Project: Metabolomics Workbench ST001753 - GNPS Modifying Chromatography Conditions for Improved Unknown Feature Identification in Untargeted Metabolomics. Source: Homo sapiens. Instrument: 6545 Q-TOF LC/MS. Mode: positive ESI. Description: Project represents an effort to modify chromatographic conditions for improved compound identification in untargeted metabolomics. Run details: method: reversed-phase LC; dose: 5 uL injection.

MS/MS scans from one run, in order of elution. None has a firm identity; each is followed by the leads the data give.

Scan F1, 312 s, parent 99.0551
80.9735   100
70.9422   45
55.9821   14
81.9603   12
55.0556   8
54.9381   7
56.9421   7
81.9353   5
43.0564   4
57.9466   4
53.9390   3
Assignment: Ion formula probably C4H7N2O+. Much of the strong signal is not assigned to this ion.

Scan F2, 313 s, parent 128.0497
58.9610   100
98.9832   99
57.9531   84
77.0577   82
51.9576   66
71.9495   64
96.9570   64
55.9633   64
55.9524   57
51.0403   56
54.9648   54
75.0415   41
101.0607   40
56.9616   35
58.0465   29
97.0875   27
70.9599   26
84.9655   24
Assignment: No confident match or formula.

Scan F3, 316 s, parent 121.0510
121.0510   100 (C5H5N4+ precursor)
94.0402   46 (C4H4N3+ loss of HCN)
67.0288   11 (C3H3N2+ loss of C2H2N2)
65.0389   6
60.9873   3
52.0188   2 (C3H2N+ loss of C2H3N3)
77.0391   2
105.0688   1
72.9862   1
75.0022   1
Assignment: [M+H]+ of C5H4N4; a weak lead is Purine, c1ncc2nc[nH]c2n1 or something close to it. (p = 0.60).
Possible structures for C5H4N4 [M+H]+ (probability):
0.42 Purine, c1ncc2nc[nH]c2n1
0.58 none of these

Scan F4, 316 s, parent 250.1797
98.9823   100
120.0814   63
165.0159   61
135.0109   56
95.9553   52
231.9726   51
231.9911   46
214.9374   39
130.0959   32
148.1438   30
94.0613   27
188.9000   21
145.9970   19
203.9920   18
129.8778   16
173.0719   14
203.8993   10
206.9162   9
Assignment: Small ions: 120.0814 C8H10N+. Commonly read as 120.0814 (phenylalanine immonium), though other structures fit.

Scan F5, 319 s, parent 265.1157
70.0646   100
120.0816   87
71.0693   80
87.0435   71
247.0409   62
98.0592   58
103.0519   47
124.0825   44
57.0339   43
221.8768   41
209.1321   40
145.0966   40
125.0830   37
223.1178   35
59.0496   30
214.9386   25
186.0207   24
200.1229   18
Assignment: Small ions: 145.0966 C6H13N2O2+, 120.0816 C8H10N+, 87.0435 C4H7O2+, 70.0646 C4H8N+, 59.0496 C3H7O+, 57.0339 C3H5O+. Commonly read as 120.0816 (phenylalanine immonium), 70.0646 (proline immonium), though other structures fit.

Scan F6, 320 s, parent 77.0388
51.0232   100 (C4H3+ loss of C2H2)
46.9874   40
47.5944   11
Assignment: Ion formula probably C6H5+. (p = 0.59)

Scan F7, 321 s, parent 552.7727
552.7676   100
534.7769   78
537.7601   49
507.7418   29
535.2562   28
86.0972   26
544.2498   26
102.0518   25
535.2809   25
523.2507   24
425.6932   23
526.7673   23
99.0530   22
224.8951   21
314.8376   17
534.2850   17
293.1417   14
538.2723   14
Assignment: Small ions: 86.0972 C5H12N+. Commonly read as 86.0972 (leucine or isoleucine immonium), though other structures fit.

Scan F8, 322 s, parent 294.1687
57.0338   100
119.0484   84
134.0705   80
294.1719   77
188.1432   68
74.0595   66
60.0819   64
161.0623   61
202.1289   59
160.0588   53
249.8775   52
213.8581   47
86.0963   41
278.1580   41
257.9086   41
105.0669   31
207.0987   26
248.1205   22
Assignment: Small ions: 86.0963 C5H12N+, 74.0595 C3H8NO+, 60.0819 C3H10N+, 57.0338 C3H5O+. Commonly read as 86.0963 (leucine or isoleucine immonium), though other structures fit.
